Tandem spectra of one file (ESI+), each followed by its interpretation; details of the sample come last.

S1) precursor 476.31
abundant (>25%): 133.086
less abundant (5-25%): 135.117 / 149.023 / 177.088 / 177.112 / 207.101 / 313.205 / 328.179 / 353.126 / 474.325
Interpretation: Fragments with one fitting formula: 135.117 C10H15+. Observed at 59.0 min.

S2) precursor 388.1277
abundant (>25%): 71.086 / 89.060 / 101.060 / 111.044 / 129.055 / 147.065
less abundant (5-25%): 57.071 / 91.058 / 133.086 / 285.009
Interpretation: Fragments with one fitting formula: 129.055 C6H9O3+, 111.044 C6H7O2+, 101.060 C5H9O2+, 89.060 C4H9O2+, 71.086 C5H11+, 57.071 C4H9+. Commonly read as 89.060 (polyethylene glycol unit), though other structures fit. Observed at 59.2 min.

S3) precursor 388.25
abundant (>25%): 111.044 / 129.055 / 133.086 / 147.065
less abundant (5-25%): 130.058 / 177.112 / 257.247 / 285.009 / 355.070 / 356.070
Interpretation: Fragments with one fitting formula: 129.055 C6H9O3+, 111.044 C6H7O2+. Observed at 59.2 min.

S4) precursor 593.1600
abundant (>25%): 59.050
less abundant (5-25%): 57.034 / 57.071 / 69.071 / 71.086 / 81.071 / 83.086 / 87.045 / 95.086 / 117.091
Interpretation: Fragments with one fitting formula: 117.091 C6H13O2+, 95.086 C7H11+, 87.045 C4H7O2+, 83.086 C6H11+, 81.071 C6H9+, 71.086 C5H11+, 69.071 C5H9+, 59.050 C3H7O+, 57.071 C4H9+, 57.034 C3H5O+. Observed at 59.2 min.

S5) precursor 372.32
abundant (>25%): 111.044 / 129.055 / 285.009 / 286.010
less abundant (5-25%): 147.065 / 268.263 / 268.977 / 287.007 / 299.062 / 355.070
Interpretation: Ion formula probably C22H43O4+. What was isolated is the M+1 isotope of that ion. Observed at 59.1 min.

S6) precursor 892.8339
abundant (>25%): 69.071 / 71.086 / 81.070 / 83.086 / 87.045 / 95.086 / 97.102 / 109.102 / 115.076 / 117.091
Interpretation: Fragments with one fitting formula: 117.091 C6H13O2+, 115.076 C6H11O2+, 109.102 C8H13+, 97.102 C7H13+, 95.086 C7H11+, 87.045 C4H7O2+, 83.086 C6H11+, 81.070 C6H9+, 71.086 C5H11+, 69.071 C5H9+. Observed at 59.1 min.

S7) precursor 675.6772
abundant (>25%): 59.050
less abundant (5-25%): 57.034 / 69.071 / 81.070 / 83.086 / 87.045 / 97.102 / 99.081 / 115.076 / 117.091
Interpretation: Fragments with one fitting formula: 117.091 C6H13O2+, 115.076 C6H11O2+, 99.081 C6H11O+, 97.102 C7H13+, 87.045 C4H7O2+, 83.086 C6H11+, 81.070 C6H9+, 69.071 C5H9+, 59.050 C3H7O+, 57.034 C3H5O+. Observed at 59.1 min.

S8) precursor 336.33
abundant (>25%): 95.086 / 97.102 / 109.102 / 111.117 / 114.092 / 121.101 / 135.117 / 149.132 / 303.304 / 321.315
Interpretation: Fragments with one fitting formula: 135.117 C10H15+, 121.101 C9H13+, 114.092 C6H12NO+, 111.117 C8H15+, 109.102 C8H13+, 97.102 C7H13+, 95.086 C7H11+. Observed at 59.1 min.

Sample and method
Source: Theonella swinhoei
MS platform: Q Exactive
Preparation in this study: Sponge extracts analysed by LC-MS on a Q Exactive; extraction phases and collision energy settings varied between runs.
Title: Theonella swinhoei (white chemotype)
Repository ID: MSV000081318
